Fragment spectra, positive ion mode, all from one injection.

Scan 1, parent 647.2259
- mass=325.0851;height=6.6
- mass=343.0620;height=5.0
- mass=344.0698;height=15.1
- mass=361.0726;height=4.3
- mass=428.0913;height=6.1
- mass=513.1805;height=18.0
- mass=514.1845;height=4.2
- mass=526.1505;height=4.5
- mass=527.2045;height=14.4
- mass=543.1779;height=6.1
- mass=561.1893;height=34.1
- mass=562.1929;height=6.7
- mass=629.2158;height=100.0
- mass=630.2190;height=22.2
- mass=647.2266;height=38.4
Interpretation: Neutral losses: H2O to 629.2158. Tentative formulas, best first: C34H35N2O11+ (score 0.12, explains 97%). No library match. Elutes at 221 s.

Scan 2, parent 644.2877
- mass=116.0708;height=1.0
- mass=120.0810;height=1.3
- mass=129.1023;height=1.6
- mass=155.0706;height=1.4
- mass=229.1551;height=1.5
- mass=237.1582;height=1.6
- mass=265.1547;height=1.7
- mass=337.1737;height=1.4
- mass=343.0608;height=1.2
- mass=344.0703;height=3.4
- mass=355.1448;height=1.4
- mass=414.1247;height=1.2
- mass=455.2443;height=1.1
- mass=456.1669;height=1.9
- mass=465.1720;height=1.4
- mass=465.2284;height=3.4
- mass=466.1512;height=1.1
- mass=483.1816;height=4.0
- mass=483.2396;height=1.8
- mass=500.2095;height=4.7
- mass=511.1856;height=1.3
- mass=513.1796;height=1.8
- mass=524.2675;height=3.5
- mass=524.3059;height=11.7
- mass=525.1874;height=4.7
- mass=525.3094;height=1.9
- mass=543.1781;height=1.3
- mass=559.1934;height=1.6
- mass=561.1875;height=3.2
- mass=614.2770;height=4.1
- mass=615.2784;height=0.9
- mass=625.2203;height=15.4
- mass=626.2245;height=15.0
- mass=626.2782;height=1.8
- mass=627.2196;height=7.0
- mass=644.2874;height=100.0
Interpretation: Neutral losses: H2O to 626.2782, CH2O to 614.2770. Small ions: 155.0706 C8H11O3+, 129.1023 C6H13N2O+, 120.0810 C8H10N+, 116.0708 C5H10NO2+. Formula: undetermined. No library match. Elutes at 222 s.

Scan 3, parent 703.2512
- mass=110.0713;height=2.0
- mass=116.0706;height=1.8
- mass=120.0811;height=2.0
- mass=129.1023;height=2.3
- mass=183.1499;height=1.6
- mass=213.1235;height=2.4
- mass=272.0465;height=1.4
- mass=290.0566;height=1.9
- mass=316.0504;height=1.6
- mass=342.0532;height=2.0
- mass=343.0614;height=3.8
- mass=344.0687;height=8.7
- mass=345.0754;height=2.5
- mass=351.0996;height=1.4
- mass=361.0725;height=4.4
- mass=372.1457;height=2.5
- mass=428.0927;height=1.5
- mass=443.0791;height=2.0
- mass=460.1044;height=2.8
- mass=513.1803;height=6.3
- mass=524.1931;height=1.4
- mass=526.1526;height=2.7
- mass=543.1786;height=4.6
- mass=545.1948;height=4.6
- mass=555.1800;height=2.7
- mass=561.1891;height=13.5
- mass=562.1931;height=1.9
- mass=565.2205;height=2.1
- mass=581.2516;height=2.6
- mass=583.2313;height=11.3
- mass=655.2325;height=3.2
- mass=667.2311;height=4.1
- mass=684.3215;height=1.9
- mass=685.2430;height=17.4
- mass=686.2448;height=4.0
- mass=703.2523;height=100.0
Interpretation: Neutral losses: H2O to 685.2430, 2 H2O to 667.2311. Tentative formulas, best first: C34H40FN2O13+ (score 0.72, explains 100%); C38H35N6O8+ (score 0.12, explains 100%). The first would be C34H39FN2O13 as [M+H]+. Assuming C34H40FN2O13+: main product ions: 685.2430 C34H38FN2O12+, 667.2311 C34H36FN2O11+, 655.2325 C33H36FN2O11+, 526.1526 C27H25FNO9+, 460.1044 C22H19FNO9+, 443.0791 C22H16FO9+, 351.0996 C16H16FN2O6+, 316.0504 C8H14NO12+, 183.1499 C10H19N2O+, 129.1023 C6H13N2O+, 116.0706 C5H10NO2+. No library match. Elutes at 224 s.

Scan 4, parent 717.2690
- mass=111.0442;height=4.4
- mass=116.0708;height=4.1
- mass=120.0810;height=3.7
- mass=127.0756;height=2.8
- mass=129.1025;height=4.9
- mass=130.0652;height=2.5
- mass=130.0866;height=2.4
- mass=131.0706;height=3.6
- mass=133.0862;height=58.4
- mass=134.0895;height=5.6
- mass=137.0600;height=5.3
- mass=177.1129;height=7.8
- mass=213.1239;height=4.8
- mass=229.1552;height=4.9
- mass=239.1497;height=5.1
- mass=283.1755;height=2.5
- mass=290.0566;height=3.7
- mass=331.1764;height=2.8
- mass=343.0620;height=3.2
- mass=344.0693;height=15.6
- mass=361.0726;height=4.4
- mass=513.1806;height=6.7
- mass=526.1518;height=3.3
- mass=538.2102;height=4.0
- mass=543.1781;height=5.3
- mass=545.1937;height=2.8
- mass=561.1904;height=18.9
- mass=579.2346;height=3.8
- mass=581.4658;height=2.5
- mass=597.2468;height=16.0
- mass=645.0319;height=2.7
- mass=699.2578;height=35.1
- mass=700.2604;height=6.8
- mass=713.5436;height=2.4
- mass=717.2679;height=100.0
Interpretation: Neutral losses: H2O to 699.2578. Small ions: 133.0862 C6H13O3+, 131.0706 C6H11O3+, 129.1025 C6H13N2O+, 120.0810 C8H10N+, 116.0708 C5H10NO2+, 111.0442 C6H7O2+. Commonly read as 133.0862 (polyethylene glycol unit), though other structures fit. Formula: undetermined. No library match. Elutes at 231 s.

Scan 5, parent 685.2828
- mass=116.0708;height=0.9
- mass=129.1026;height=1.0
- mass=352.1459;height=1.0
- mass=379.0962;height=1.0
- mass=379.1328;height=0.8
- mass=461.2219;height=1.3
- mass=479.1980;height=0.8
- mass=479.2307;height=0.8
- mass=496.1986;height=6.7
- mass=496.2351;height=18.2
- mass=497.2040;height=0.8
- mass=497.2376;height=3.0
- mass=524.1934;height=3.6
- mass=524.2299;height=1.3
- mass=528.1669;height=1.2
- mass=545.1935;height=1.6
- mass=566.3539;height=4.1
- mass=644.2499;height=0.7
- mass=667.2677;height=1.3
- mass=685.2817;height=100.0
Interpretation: Small ions: 129.1026 C6H13N2O+, 116.0708 C5H10NO2+. Formula: undetermined. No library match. Elutes at 236 s.

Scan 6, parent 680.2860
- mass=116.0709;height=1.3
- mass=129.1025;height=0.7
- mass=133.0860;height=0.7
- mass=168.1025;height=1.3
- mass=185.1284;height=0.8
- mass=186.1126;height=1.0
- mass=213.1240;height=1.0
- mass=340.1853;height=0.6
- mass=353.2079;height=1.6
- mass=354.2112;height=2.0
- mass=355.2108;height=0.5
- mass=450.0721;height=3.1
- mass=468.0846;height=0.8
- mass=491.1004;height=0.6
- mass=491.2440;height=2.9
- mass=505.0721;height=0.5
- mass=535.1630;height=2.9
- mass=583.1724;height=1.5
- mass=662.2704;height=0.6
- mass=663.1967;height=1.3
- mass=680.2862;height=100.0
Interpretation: Small ions: 168.1025 C9H14NO2+, 133.0860 C6H13O3+, 129.1025 C6H13N2O+, 116.0709 C5H10NO2+. Commonly read as 133.0860 (polyethylene glycol unit), though other structures fit. Formula: undetermined. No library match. Elutes at 239 s.

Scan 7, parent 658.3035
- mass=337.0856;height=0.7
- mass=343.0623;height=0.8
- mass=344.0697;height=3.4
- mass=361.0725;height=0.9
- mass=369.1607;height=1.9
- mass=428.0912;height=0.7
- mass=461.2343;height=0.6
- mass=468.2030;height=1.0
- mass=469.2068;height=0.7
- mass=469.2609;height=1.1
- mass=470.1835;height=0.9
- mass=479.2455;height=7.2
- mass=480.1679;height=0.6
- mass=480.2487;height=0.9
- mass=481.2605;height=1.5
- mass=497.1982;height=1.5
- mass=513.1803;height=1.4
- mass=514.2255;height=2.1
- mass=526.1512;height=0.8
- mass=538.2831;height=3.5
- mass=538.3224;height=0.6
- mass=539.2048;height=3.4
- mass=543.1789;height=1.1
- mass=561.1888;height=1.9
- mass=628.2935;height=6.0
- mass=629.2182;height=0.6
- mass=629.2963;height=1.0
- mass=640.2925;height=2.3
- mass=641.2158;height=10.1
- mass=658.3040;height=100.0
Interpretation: Neutral losses: H2O to 640.2925, CH2O to 628.2935. Formula: undetermined. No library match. Elutes at 239 s.

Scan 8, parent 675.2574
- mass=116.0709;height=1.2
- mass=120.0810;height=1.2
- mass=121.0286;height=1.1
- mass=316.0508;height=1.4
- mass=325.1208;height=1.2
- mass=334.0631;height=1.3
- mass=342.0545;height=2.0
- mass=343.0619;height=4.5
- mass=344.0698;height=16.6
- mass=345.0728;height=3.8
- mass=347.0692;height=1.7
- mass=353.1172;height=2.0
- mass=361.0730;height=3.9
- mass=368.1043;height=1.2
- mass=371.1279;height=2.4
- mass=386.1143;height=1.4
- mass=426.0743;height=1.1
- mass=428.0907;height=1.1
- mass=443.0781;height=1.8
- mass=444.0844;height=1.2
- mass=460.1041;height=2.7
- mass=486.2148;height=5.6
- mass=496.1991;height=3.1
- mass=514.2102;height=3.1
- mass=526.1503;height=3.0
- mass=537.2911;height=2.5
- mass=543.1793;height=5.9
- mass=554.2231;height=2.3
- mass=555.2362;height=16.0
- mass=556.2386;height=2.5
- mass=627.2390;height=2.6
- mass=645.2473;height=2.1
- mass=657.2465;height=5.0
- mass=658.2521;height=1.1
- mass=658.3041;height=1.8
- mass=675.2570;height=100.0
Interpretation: Neutral losses: H2O to 657.2465, CH2O to 645.2473. Small ions: 120.0810 C8H10N+, 116.0709 C5H10NO2+. Formula: undetermined. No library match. Elutes at 241 s.

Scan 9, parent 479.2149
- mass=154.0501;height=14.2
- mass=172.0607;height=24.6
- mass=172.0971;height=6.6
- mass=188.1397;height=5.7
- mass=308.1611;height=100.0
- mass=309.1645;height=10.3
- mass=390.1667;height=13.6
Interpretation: Small ions: 172.0971 C8H14NO3+, 154.0501 C7H8NO3+. Formula: undetermined. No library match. Elutes at 241 s.

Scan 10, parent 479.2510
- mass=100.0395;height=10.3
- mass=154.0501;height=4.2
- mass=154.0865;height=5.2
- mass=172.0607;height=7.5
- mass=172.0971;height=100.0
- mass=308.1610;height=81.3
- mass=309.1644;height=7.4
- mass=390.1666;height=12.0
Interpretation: Small ions: 172.0971 C8H14NO3+, 154.0865 C8H12NO2+, 100.0395 C4H6NO2+. Tentative formulas, best first: C23H35N4O7+ (score 0.09, explains 93%). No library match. Elutes at 243 s.

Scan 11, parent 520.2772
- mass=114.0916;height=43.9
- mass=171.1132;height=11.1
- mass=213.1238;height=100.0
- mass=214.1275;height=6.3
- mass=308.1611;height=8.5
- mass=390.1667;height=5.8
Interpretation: Small ions: 114.0916 C6H12NO+. Tentative formulas, best first: C23H43N3O8P+ (score 0.29, explains 90%). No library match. Elutes at 245 s.

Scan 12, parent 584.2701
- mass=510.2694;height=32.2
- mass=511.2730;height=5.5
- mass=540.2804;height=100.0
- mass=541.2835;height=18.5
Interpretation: Ion C27H39N5NaO8+, likely [M+Na]+ of C27H39N5O8; structure open. Another ion of the same compound would help confirm this. Confidence 0.88. Elutes at 246 s.
Fragment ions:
540.2804 C26H39N5NaO6+ (CO2 lost)
510.2694 C25H37N5NaO5+ (C2H2O3 lost)

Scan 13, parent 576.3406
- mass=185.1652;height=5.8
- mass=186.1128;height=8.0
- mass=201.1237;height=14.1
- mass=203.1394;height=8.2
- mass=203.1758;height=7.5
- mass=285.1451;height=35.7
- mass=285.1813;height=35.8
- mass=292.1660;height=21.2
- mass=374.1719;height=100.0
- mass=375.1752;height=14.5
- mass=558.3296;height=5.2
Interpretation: Formula: undetermined. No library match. Elutes at 247 s.

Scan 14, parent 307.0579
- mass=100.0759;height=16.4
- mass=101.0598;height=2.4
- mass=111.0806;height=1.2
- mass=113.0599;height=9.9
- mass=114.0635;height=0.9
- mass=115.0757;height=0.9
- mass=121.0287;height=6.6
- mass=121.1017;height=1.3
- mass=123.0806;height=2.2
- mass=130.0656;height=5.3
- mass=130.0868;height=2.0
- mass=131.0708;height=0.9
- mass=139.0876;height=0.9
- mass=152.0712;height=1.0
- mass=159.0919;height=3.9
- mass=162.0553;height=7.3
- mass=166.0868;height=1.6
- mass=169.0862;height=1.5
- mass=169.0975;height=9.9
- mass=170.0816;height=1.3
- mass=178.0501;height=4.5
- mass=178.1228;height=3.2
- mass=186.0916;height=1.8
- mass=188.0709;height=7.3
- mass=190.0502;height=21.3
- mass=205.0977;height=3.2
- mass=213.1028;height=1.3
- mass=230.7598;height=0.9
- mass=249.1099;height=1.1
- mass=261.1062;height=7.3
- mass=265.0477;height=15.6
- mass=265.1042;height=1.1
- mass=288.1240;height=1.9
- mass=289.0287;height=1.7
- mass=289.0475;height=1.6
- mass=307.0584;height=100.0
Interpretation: Composition C16H12NaO5+; not identified further. Another ion of the same compound would help confirm this. Elutes at 247 s.

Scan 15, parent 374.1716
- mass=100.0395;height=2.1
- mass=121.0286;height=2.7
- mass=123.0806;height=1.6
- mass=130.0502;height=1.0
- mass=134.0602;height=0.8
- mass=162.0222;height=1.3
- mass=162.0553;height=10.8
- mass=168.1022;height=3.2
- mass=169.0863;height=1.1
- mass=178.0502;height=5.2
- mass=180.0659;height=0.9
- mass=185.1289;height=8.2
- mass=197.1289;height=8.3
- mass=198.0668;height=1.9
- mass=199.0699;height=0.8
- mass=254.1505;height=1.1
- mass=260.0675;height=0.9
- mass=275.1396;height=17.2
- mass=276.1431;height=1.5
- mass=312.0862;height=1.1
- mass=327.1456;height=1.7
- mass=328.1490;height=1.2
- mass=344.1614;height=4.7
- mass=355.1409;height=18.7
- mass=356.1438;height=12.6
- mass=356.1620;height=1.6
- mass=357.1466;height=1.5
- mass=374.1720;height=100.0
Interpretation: Ion C19H24N3O5+, likely [M+H]+ of C19H23N3O5; structure open. Confidence 0.76. Elutes at 248 s.
Fragment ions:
374.1720 C19H24N3O5+ (precursor)
356.1620 C19H22N3O4+ (H2O lost)
344.1614 C18H22N3O4+ (CH2O lost)
275.1396 C15H19N2O3+ (C4H5NO2 lost)
260.0675 C12H10N3O4+ (C7H14O lost)
254.1505 C12H20N3O3+ (C7H4O2 lost)
198.0668 C11H8N3O+ (C8H16O4 lost)
197.1289 C10H17N2O2+ (C9H7NO3 lost)
185.1289 C9H17N2O2+ (C10H7NO3 lost)
180.0659 C9H10NO3+ (C10H14N2O2 lost)
178.0502 C9H8NO3+ (C10H16N2O2 lost)
169.0863 C9H13O3+
168.1022 C9H14NO2+
162.0553 C9H8NO2+
134.0602 C8H8NO+
130.0502 C5H8NO3+
123.0806 C8H11O+
121.0286 C7H5O2+
100.0395 C4H6NO2+

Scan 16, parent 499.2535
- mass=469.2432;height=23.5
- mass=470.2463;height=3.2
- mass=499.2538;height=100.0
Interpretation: Ion C24H36N4NaO6+, likely [M+Na]+ of C24H36N4O6; structure open. Another ion of the same compound would help confirm this. Confidence 0.84. Elutes at 248 s.
Fragment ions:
499.2538 C24H36N4NaO6+ (precursor)
469.2432 C23H34N4NaO5+ (CH2O lost)

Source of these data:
Species: Streptomyces sp.
Mass spectrometer: Q Exactive
Preparation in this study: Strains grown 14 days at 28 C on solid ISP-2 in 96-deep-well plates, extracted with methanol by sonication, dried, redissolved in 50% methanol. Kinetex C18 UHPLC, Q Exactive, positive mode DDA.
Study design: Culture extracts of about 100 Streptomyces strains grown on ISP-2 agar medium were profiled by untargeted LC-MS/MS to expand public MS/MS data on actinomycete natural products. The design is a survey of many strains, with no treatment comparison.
Run details: medium: ISP-2 agar; time: 14 days; extract: methanol; material: culture extract; method: C18 reversed phase, positive mode DDA, Q Exactive
Data set: 100 actinobacteria strains in ISP-2 media
